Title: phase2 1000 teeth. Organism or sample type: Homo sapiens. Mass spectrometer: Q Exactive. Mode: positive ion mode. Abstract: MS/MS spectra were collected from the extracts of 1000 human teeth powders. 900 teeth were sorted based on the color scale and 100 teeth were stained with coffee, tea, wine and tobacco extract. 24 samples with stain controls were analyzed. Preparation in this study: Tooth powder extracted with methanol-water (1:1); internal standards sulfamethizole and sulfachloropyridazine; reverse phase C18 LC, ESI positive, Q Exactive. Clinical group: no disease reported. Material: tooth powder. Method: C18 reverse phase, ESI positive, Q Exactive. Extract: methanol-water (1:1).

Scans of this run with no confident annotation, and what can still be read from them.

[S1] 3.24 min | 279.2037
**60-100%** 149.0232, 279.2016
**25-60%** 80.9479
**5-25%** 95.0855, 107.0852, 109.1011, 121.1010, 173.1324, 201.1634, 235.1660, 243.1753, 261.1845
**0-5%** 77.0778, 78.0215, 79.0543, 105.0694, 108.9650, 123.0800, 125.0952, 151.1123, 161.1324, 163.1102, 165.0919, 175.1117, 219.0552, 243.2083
Composition C14H28N2NaO2+; not identified further. Another ion of the same compound would help confirm this.

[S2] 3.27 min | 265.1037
**60-100%** 265.1039 [C12H18NaO5+ precursor]
**5-25%** 107.0852 [C8H11+], 135.0800 [C9H11O+], 247.1321, 247.1687, 248.1630
**0-5%** 79.0542 [C6H7+], 81.0699 [C6H9+], 83.0488 [C5H7O+], 85.0650 [C5H9O+], 93.0696 [C7H9+], 95.0491 [C6H7O+], 95.0854 [C7H11+], 97.0647 [C6H9O+], 105.0699 [C8H9+], 109.1009 [C8H13+], 113.0594 [C6H9O2+], 119.0854 [C9H11+], 121.1009 [C9H13+], 131.0854 [C10H11+], 133.1006 [C10H13+], 135.1165 [C10H15+], 137.0952 [C9H13O+], 145.1004 [C11H13+], 147.0802 [C10H11O+], 147.1167 [C11H15+], 149.0959 [C10H13O+], 151.0750 [C9H11O2+], 159.1169, 163.1117 [C11H15O+], 173.1315, 187.1462, 203.1423, 229.1581, 229.1936, 233.1154
C12H18NaO5+; most likely C12H18O5 as [M+Na]+. No structure assigned. A better scan would help confirm this.

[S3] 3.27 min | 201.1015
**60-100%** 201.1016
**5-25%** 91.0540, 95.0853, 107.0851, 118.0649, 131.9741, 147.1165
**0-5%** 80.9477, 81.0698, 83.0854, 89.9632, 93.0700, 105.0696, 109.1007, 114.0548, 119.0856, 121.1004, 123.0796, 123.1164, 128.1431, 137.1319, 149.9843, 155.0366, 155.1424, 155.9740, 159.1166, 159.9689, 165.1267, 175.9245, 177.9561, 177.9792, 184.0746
Composition C12H13N2O+; not identified further.

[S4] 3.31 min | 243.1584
**60-100%** 111.0802 [C7H11O+], 141.0906 [C8H13O2+], 169.0857 [C9H13O3+ (C4H10O lost)], 225.1477 [C13H21O3+ (H2O lost)]
**25-60%** 81.0700 [C6H9+], 83.0855 [C6H11+], 87.0804 [C5H11O+], 88.1120, 95.0853 [C7H11+], 109.0646 [C7H9O+], 109.1009 [C8H13+], 123.0800 [C8H11O+], 127.0749 [C7H11O2+], 129.0907 [C7H13O2+], 137.1321 [C10H17+], 165.1269 [C11H17O+ (C2H6O3 lost)], 207.1373 [C13H19O2+ (2 H2O lost)]
**5-25%** 85.0648 [C5H9O+], 97.0647 [C6H9O+], 107.0852 [C8H11+], 111.1166 [C8H15+], 119.0853 [C9H11+], 121.1010 [C9H13+], 123.1167 [C9H15+], 133.1007 [C10H13+], 145.1330, 147.1165 [C11H15+ (C2H8O4 lost)], 151.0750, 157.0856 [C8H13O3+ (C5H10O lost)], 161.1322 [C12H17+ (CH6O4 lost)], 167.1061 [C10H15O2+ (C3H8O2 lost)], 179.1428 [C12H19O+ (CH2O2 + H2O lost)], 183.1377 [C11H19O2+ (C2H4O2 lost)], 189.1636, 193.0850, 197.1536 [C12H21O2+ (CH2O2 lost)]
C13H23O4+; most likely C13H22O4 as [M+H]+. No structure assigned.

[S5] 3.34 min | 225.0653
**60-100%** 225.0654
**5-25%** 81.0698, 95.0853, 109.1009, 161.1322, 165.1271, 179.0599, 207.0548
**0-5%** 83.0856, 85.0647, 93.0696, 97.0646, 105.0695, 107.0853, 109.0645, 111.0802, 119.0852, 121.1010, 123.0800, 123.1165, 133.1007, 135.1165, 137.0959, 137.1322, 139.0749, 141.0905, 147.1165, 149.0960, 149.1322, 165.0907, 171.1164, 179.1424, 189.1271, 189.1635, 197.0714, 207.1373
Composition C13H9N2O2+; not identified further. A better scan would help confirm this.

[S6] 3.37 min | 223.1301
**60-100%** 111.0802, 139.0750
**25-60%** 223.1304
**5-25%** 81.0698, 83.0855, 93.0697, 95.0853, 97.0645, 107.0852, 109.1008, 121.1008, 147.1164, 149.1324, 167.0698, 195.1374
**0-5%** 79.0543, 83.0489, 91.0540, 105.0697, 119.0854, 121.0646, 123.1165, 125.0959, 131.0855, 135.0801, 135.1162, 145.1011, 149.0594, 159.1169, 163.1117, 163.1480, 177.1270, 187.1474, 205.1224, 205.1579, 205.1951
By mass alone: 111.0802 C7H11O+, 109.1008 C8H13+, 97.0645 C6H9O+, 95.0853 C7H11+, 83.0855 C6H11+, 81.0698 C6H9+. Candidate ion formulas, none certain: C11H20NaO3+ (81% of fragment height). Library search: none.

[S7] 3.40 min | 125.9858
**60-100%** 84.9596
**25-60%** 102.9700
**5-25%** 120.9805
Probably not a sample metabolite as such: calcium adduct ion, CaC3H4NO2+.

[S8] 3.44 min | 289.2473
**60-100%** 95.0854 [C7H11+], 215.1643 [C12H23O3+ (C3H10N2 lost)], 226.1792 [C13H24NO2+ (C2H9NO lost)], 271.1912
**25-60%** 81.0699 [C6H9+], 83.0855 [C6H11+], 90.9768, 109.1010 [C8H13+], 161.1324 [C12H17+], 243.0537, 261.0635
**5-25%** 76.0541, 85.0649 [C5H9O+], 91.0542 [C7H7+], 93.0693 [C7H9+], 95.1068, 105.0697 [C8H9+], 113.0596 [C6H9O2+], 121.1008 [C9H13+], 135.1172 [C10H15+], 136.0527, 151.1475 [C11H19+], 179.1431 [C12H19O+], 197.1533 [C12H21O2+ (C3H12N2O lost)], 220.9339, 236.1712, 266.0700
Ion formula probably C15H33N2O3+. Another ion of the same compound would help confirm this.

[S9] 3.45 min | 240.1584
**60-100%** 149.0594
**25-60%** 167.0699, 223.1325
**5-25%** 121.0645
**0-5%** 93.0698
Composition C13H22NO3+; not identified further. Some main peaks are unassigned, so the spectrum may be mixed.

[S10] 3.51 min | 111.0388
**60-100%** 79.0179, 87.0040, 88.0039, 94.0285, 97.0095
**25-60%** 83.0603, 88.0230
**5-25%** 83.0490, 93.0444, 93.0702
No confident formula. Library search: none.

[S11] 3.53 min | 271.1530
**60-100%** 215.0910 [C10H15O5+ (C4H8 lost)]
**25-60%** 271.1531 [C14H23O5+ precursor]
**5-25%** 81.0700 [C6H9+], 95.0853 [C7H11+], 99.0438 [C5H7O2+], 109.1009 [C8H13+], 127.0750 [C7H11O2+], 149.1320 [C11H17+], 151.0749 [C9H11O2+], 155.0699 [C8H11O3+], 159.0283 [C6H7O5+], 169.0855 [C9H13O3+], 197.0804 [C10H13O4+ (C4H10O lost)], 225.1479 [C13H21O3+ (CH2O2 lost)]
**0-5%** 85.0647, 93.0696, 97.0648, 105.0698, 107.0852, 109.0645, 113.0594, 119.0852, 121.1009, 123.0802, 133.1008, 135.1165, 151.1481, 161.1324, 179.0699, 189.1633, 217.1583, 235.1678, 253.1782
C14H23O5+; most likely C14H22O5 as [M+H]+. No structure assigned.

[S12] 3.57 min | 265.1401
**60-100%** 265.1404 [C13H22NaO4+ precursor]
**5-25%** 79.0544 [C6H7+], 81.0698 [C6H9+], 93.0700 [C7H9+], 95.0855 [C7H11+], 105.0698 [C8H9+], 107.0852 [C8H11+], 109.0644 [C7H9O+], 109.1010 [C8H13+], 121.1007 [C9H13+], 133.1011 [C10H13+], 135.1165 [C10H15+], 147.1167 [C11H15+], 151.0751 [C9H11O2+], 220.0788, 247.1682
**0-5%** 95.0485 [C6H7O+], 97.0645 [C6H9O+], 111.0804 [C7H11O+], 113.0597 [C6H9O2+], 115.0751 [C6H11O2+], 119.0852 [C9H11+], 133.0645 [C9H9O+], 137.0962 [C9H13O+], 145.1006 [C11H13+], 149.0961 [C10H13O+], 151.1112 [C10H15O+], 159.1162 [C12H15+], 161.1321 [C12H17+], 163.1117 [C11H15O+], 173.1318 [C13H17+ (H5NaO4 lost)], 187.1478, 201.1628, 205.1225 [C13H17O2+ (H5NaO2 lost)], 229.1582, 247.2043
Composition C13H22NaO4+; not identified further. Another ion of the same compound would help confirm this.

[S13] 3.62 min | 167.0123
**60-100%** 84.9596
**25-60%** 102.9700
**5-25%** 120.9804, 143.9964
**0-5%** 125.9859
Likely inorganic or metal-containing ion.

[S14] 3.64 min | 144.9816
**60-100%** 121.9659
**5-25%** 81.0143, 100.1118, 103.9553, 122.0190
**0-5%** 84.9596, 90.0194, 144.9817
Likely inorganic or metal-containing ion.

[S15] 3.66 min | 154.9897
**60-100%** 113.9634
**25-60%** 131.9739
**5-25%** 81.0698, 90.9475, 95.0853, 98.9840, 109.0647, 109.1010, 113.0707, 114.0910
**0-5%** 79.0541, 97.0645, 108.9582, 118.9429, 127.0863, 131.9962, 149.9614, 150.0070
Likely inorganic or metal-containing ion.
